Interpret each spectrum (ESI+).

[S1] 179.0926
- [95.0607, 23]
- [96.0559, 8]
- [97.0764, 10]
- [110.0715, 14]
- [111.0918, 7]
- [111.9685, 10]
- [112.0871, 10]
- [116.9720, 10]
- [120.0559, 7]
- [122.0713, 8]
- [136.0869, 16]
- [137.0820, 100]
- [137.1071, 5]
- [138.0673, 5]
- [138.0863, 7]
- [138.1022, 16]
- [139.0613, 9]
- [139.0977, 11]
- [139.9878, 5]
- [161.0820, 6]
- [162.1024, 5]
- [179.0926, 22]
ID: C8H11N4O+; most likely C8H10N4O as [M+H]+. No structure assigned. This scan alone may not settle the call. Confidence 0.82. Eluted at 356 s.
Peak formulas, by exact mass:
  95.0607: C5H7N2+ (C3H4N2O lost)
  96.0559: C4H6N3+ (C4H5NO lost)
  97.0764: C5H9N2+ (C3H2N2O lost)
  110.0715: C5H8N3+ (C3H3NO lost)
  111.0918: C6H11N2+ (C2N2O lost)
  112.0871: C5H10N3+ (C3HNO lost)
  120.0559: C6H6N3+ (C2H5NO lost)
  122.0713: C6H8N3+ (C2H3NO lost)
  136.0869: C7H10N3+ (HNCO lost)
  137.0820: C6H9N4+ (C2H2O lost)
  138.0673: C6H8N3O+ (C2H3N lost)
  139.0613: C5H7N4O+ (C3H4 lost)
  161.0820: C8H9N4+ (H2O lost)
  179.0926: precursor

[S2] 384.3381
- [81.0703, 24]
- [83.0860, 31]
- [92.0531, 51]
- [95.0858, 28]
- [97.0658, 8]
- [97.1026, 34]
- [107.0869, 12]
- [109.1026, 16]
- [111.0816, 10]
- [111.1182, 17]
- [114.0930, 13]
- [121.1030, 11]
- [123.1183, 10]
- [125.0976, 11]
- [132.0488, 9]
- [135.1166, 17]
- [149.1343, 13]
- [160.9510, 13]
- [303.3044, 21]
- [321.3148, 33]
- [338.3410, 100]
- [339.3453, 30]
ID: By mass alone: 111.0816 C7H11O+, 97.0658 C6H9O+, 95.0858 C7H11+, 83.0860 C6H11+, 81.0703 C6H9+. No formula scored well. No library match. Eluted at 356 s.

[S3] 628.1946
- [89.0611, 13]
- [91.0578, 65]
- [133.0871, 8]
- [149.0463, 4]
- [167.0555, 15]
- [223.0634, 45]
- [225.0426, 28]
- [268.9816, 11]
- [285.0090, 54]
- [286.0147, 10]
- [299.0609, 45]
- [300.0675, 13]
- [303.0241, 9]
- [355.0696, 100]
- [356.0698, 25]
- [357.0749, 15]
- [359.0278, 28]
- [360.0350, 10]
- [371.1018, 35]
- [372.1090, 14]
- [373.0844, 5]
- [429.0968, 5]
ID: Likely siloxane background ion. Confidence 0.95. Eluted at 356 s.

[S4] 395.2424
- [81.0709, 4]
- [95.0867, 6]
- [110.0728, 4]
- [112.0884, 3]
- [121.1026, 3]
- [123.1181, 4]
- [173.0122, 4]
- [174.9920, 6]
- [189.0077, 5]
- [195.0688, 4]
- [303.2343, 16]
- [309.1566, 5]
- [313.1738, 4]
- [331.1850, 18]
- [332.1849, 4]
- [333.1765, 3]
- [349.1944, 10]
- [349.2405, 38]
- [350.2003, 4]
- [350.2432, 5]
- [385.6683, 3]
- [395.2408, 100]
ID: By mass alone: 123.1181 C9H15+, 95.0867 C7H11+, 81.0709 C6H9+. No formula scored well. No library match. Eluted at 357 s.

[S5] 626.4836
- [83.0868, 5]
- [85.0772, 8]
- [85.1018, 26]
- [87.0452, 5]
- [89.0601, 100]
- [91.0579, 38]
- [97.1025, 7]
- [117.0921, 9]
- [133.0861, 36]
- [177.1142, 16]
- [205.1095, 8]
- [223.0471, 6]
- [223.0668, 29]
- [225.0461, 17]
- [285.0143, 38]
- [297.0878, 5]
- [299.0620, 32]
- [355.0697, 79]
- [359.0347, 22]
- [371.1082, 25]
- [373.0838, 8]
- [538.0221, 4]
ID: Likely siloxane background ion. Confidence 0.95. Eluted at 357 s.

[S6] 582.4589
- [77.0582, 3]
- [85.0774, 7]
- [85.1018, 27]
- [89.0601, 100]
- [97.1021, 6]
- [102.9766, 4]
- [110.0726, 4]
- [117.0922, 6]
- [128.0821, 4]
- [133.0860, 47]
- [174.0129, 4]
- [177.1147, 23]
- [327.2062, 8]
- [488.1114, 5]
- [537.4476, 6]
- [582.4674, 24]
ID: [M+NH4]+ of C30H60O9; a weak lead is CCCCCCCCCCCCCCCC(=O)OCCOCCOCCOCCOCCOCCOCCO or something close to it. This scan alone may not settle the call. Confidence 0.57. Eluted at 358 s.
Peak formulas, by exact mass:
  85.1018: C6H13+
  89.0601: C4H9O2+
  97.1021: C7H13+
  117.0922: C6H13O2+
  133.0860: C6H13O3+
  582.4674: precursor
Ranked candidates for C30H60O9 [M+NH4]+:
  CCCCCCCCCCCCCCCC(=O)OCCOCCOCCOCCOCCOCCOCCO (57%)
  not listed (43%)

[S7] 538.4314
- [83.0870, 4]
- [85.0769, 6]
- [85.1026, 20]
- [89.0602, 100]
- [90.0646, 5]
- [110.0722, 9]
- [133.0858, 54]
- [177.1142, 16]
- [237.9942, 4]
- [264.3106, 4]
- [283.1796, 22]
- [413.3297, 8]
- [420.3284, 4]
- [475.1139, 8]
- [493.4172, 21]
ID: Best ion formula, uncertain: C28H60NO8+. Confidence 0.71. Eluted at 359 s.
Peak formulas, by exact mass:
  85.1026: C6H13+
  283.1796: C15H25NO4+•

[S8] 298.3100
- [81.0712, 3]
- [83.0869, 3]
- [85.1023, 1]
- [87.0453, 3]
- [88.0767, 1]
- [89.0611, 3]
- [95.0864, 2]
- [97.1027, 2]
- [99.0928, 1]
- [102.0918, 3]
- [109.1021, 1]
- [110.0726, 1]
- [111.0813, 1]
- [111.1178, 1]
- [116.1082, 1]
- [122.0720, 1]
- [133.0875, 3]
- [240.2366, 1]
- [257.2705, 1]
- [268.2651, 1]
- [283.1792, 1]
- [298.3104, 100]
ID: The ion is C19H40NO+. This scan alone may not settle the call. Confidence 0.97. Eluted at 359 s.
Peak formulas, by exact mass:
  81.0712: C6H9+
  83.0869: C6H11+
  85.1023: C6H13+
  95.0864: C7H11+
  97.1027: C7H13+
  109.1021: C8H13+
  111.0813: C7H11O+
  111.1178: C8H15+
  268.2651: C17H34NO+ (C2H6 lost)
  298.3104: precursor

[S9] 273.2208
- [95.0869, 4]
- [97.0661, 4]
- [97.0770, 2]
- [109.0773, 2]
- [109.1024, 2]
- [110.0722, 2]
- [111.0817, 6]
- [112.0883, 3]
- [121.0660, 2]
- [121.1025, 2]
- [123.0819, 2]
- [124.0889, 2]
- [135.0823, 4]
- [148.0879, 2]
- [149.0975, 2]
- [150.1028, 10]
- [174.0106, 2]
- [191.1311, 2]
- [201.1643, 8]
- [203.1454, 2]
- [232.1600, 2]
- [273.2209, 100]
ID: By mass alone: 149.0975 C10H13O+, 121.1025 C9H13+, 121.0660 C8H9O+, 111.0817 C7H11O+, 109.1024 C8H13+. No formula scored well. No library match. Eluted at 360 s.

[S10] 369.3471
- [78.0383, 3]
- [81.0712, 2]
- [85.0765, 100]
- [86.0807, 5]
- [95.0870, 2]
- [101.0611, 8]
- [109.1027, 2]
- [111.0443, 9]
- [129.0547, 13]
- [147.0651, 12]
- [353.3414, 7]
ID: Best ion formula, uncertain: C22H45N2O2+. Confidence 0.62. Eluted at 362 s.
Peak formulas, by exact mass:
  85.0765: C4H9N2+
  101.0611: C5H9O2+
  111.0443: C6H7O2+
Ranked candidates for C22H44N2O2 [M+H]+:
  CCCCCCCCCCCCCCCCCC(=O)NCCCC(N)=O (in silico) (17%)
  not listed (83%)

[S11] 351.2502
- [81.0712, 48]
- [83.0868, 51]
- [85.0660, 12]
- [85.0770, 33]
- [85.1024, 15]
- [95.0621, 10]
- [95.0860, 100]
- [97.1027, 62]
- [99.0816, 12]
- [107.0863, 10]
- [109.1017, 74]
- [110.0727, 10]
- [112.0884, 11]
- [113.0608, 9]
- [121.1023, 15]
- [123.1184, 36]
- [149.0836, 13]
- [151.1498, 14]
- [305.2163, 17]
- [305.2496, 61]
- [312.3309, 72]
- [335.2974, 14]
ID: By mass alone: 121.1023 C9H13+, 113.0608 C6H9O2+, 109.1017 C8H13+, 107.0863 C8H11+, 99.0816 C6H11O+, 95.0860 C7H11+, 85.1024 C6H13+, 85.0770 C4H9N2+. No formula scored well. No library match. Eluted at 363 s.

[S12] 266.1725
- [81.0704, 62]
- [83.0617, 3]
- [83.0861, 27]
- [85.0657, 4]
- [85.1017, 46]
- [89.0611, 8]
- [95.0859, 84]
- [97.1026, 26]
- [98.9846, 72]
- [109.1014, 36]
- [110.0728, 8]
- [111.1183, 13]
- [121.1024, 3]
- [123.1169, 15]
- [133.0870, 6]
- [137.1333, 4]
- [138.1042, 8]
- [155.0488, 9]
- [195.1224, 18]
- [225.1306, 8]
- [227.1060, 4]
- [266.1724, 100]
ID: By mass alone: 133.0870 C6H13O3+, 123.1169 C9H15+, 109.1014 C8H13+, 95.0859 C7H11+, 85.1017 C6H13+, 83.0861 C6H11+, 81.0704 C6H9+. No formula scored well. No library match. Eluted at 364 s.

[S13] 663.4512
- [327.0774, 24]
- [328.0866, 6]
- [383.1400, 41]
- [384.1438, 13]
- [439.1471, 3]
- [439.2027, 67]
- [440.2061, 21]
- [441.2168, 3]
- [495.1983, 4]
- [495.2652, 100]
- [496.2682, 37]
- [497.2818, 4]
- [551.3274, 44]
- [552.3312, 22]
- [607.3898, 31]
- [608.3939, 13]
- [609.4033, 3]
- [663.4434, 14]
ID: The ion is C42H64O4P+. This scan alone may not settle the call. Eluted at 364 s.

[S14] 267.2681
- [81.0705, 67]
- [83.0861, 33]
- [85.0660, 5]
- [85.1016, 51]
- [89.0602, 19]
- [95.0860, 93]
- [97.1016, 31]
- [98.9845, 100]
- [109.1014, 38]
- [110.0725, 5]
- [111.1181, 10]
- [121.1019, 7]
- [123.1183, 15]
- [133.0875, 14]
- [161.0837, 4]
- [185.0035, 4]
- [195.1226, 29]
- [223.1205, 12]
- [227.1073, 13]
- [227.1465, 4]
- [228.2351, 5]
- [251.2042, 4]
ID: The ion is C18H35O+. Confidence 1.00. Eluted at 364 s.
Peak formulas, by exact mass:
  81.0705: C6H9+
  83.0861: C6H11+
  85.0660: C5H9O+
  85.1016: C6H13+
  95.0860: C7H11+
  97.1016: C7H13+
  109.1014: C8H13+
  111.1181: C8H15+
  121.1019: C9H13+
  123.1183: C9H15+

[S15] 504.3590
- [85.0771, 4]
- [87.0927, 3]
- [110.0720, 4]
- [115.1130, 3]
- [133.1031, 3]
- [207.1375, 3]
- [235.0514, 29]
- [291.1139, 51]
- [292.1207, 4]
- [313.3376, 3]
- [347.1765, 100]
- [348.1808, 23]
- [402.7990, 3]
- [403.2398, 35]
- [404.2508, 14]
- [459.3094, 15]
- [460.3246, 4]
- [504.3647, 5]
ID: Candidate ion formulas, none certain: C32H46N3O2+ 0.13. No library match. Eluted at 366 s.

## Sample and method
Listed for the study as a whole: Homo sapiens, environmental samples
Instrument: Orbitrap (Q-Exactive)
Preparation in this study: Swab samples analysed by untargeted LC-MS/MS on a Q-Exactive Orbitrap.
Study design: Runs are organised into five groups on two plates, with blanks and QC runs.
Material: swab
